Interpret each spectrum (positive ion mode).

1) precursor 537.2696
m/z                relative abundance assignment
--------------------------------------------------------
107.049            412                C7H7O+
107.085            105                C8H11+
121.064            91                 C8H9O+
121.101            134                C9H13+
131.049            237                C9H7O+
133.101            123                C10H13+
135.081            117                C9H11O+
137.059            152                C8H9O2+
149.059            99                 C9H9O2+
149.096            462                C10H13O+
149.133            110                C11H17+
151.111            83                 C10H15O+
153.018            668                C7H5O4+
154.050            114
161.059            142                C10H9O2+
163.075            167                C10H11O2+
163.148            266                C12H19+
173.132            242                C13H17+
175.075            77                 C11H11O2+
187.075            111                C12H11O2+
191.143            516                C13H19O+
195.010            206
209.153            436                C13H21O2+
217.083            106
239.037            158
240.032            1000
279.099            72
309.113            134
Identity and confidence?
Best ion formula, uncertain: C28H41O10+. (p = 0.54). RT = 9.4 min

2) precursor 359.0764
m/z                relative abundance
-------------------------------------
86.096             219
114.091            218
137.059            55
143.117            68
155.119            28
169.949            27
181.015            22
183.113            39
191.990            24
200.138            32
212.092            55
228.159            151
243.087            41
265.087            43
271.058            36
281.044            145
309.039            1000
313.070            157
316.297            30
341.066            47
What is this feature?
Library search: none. No confident formula. Neutral losses: CH2O2 to 313.070. Fragments with one fitting formula: 143.117 C7H15N2O+, 137.059 C8H9O2+, 114.091 C6H12NO+, 86.096 C5H12N+. RT = 8.6 min

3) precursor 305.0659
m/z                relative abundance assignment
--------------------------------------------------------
125.058            59
129.070            56                 C10H9+
131.049            81                 C9H7O+
141.053            65                 C7H9O3+
151.039            114                C8H7O3+
153.018            142                C7H5O4+
153.054            1000               C8H9O3+
175.074            76                 C11H11O2+
203.071            75
217.086            159                C13H13O3+ (loss of C2O4)
217.122            345
218.094            103
220.038            71
227.106            80
231.028            245                C12H7O5+ (loss of C3H6O2)
245.117            220
246.052            297                C13H10O5+•
259.060            64                 C14H11O5+ (loss of CH2O2)
259.133            931
287.127            85
290.041            165                C14H10O7+•
What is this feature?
Likely formula C15H12O7 ([M+H]+, ion C15H13O7+). (p = 0.71). RT = 8.8 min

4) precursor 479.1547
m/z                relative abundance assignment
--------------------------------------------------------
151.039            1000               C8H7O3+
317.067            217
Best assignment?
Best ion formula, uncertain: C23H27O11+. (p = 0.54). RT = 9.5 min

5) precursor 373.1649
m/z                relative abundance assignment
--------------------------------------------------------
81.033             119                C5H5O+
85.028             248                C4H5O2+
86.096             59
87.007             100                C3H3O3+
91.054             1000               C7H7+
97.028             485                C5H5O2+
98.133             44
99.044             186                C5H7O2+
105.018            192                C3H5O4+
109.028            106                C6H5O2+
127.038            697                C6H7O3+
131.048            126                C9H7O+
132.052            79
137.059            92                 C8H9O2+
138.063            56
145.049            141                C6H9O4+
149.059            69                 C9H9O2+
150.063            55
164.079            53
187.072            43
201.054            80                 C12H9O3+
202.058            90
231.050            134
341.234            49
Which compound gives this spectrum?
Likely formula C21H24O6 ([M+H]+, ion C21H25O6+). (p = 0.80). RT = 9.0 min.
Structure candidates for C21H24O6 [M+H]+, most likely first: COC1OC2COC(c3ccccc3)OC2C(OCc2ccccc2)C1O (0.13) | COC1OC2COC(c3ccccc3)OC2C(O)C1OCc1ccccc1 (0.06) | other (0.81)

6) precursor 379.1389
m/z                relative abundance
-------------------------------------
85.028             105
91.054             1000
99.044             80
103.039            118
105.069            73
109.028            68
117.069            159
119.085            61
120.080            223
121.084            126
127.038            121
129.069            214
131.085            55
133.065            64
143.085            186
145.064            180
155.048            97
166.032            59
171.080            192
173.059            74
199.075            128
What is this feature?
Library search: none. No confident formula. Neutral losses: C6H12O6 to 199.075. Fragments with one fitting formula: 143.085 C11H11+, 131.085 C10H11+, 129.069 C10H9+, 127.038 C6H7O3+, 120.080 C8H10N+, 117.069 C9H9+, 109.028 C6H5O2+, 105.069 C8H9+, 103.039 C4H7O3+, 99.044 C5H7O2+, 91.054 C7H7+, 85.028 C4H5O2+. RT = 9.4 min

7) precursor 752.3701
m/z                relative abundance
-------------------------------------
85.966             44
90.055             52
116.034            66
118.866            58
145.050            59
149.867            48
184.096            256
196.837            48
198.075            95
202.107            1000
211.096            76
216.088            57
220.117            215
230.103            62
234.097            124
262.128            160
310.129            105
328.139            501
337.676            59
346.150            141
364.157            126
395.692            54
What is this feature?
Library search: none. No confident formula. Fragments with one fitting formula: 145.050 C7H5N4+, 116.034 C4H6NO3+, 90.055 C3H8NO2+. RT = 9.3 min

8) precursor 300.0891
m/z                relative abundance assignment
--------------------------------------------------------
81.033             34
89.005             36
93.070             32
103.021            114                C4H7OS+
105.000            52                 C3H5O2S+
119.049            52                 C8H7O+
120.996            36
125.059            56                 C7H9O2+
143.049            48                 C10H7O+
147.044            164                C9H7O2+
149.027            35
151.038            594                C8H7O3+
155.016            373                C7H7O2S+
169.031            627                C8H9O2S+
175.075            84                 C11H11O2+
179.070            280                C10H11O3+
209.063            59                 C11H13O2S+ (loss of C2H5NO3)
211.042            1000               C10H11O3S+ (loss of C3H7NO2)
283.059            99
286.070            38
Which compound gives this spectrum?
Best ion formula, uncertain: C13H18NO5S+. This scan alone may not settle the call. (p = 0.50). RT = 8.5 min

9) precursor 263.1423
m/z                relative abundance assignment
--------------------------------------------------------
81.069             66                 C6H9+
94.912             36
97.101             89                 C7H13+
115.057            1000               C6H11S+
125.096            281                C8H13O+
129.073            131                C7H13S+
130.910            42
139.039            39
142.122            194                C8H16NO+
157.063            36
158.099            36
200.110            53                 C10H18NOS+ (loss of CH5NO2)
Which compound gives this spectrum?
Likely formula C11H22N2O3S ([M+H]+, ion C11H23N2O3S+). Likely class: Carboxylic acids and derivatives. (p = 0.82). RT = 8.8 min.
Structure candidates for C11H22N2O3S [M+H]+, most likely first: CCCCCC(CC(N)=O)SCC(N)C(=O)O (in silico) (0.10) | 2-(8-aminooctanoylamino)-3-sulfanylpropanoic acid, NCCCCCCCC(=O)NC(CS)C(=O)O (0.03) | other (0.87)

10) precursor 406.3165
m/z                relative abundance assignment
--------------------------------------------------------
81.070             36
93.069             54                 C7H9+
102.091            1000               C5H12NO+
108.093            37
120.080            199                C8H10N+
145.100            42                 C11H13+
157.952            40
166.086            94                 C9H12NO2+
167.082            41
211.097            39
242.177            47
294.243            98
334.274            83                 C21H36NO2+ (loss of H8O4)
352.287            59
370.293            56                 C21H40NO4+ (loss of 2 H2O)
388.303            57
Which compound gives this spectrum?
Likely formula C21H43NO6 ([M+H]+, ion C21H44NO6+). (p = 0.82). RT = 8.7 min

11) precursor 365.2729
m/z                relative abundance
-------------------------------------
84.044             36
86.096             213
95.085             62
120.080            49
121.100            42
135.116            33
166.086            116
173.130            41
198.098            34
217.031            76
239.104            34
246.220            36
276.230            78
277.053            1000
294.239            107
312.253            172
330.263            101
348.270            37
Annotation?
The ion is C18H38NO6+. What was isolated is the M+1 isotope of that ion. RT = 8.8 min

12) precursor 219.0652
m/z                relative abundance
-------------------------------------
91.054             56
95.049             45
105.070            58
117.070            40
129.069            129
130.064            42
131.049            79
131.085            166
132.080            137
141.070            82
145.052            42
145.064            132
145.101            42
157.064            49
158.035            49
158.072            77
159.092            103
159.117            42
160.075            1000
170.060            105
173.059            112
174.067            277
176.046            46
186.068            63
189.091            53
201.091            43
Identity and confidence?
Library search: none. No confident formula. Neutral losses: CH2O2 to 173.059, C2H2O3 to 145.064. Fragments with one fitting formula: 141.070 C11H9+, 131.085 C10H11+, 129.069 C10H9+, 91.054 C7H7+. RT = 8.5 min

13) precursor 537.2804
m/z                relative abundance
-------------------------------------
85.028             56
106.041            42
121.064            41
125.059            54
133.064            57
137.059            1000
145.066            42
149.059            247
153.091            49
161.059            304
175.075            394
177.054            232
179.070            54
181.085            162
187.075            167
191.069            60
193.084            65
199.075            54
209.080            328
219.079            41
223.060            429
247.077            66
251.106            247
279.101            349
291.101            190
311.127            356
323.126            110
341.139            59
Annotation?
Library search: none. No confident formula. Fragments with one fitting formula: 137.059 C8H9O2+, 125.059 C7H9O2+, 85.028 C4H5O2+. RT = 9.1 min

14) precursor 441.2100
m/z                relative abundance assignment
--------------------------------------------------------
110.075            54
193.049            209                C10H9O4+
215.139            67
279.156            1000               C14H24NaO4+
441.210            387                C20H34NaO9+ (precursor)
Best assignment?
Likely formula C20H34O9 ([M+Na]+, ion C20H34NaO9+). Another ion of the same compound would help confirm this. (p = 0.83). RT = 9.6 min

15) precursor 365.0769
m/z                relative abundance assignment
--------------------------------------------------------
91.054             116                C7H7+
123.132            32
161.047            98
178.050            871                C9H8NO3+
206.045            1000               C10H8NO4+
337.082            823
Best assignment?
Best ion formula, uncertain: C19H13N2O6+. (p = 0.54). RT = 9.3 min

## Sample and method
Species: Sorghum bicolor
Instrument: Orbitrap Fusion
Preparation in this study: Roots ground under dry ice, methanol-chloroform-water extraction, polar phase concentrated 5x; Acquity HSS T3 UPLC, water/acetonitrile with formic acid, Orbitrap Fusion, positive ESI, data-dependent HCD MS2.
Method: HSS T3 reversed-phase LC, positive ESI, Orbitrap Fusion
Strain: accession PI29
Material: root
Title: Sorghum Root Metabolomics
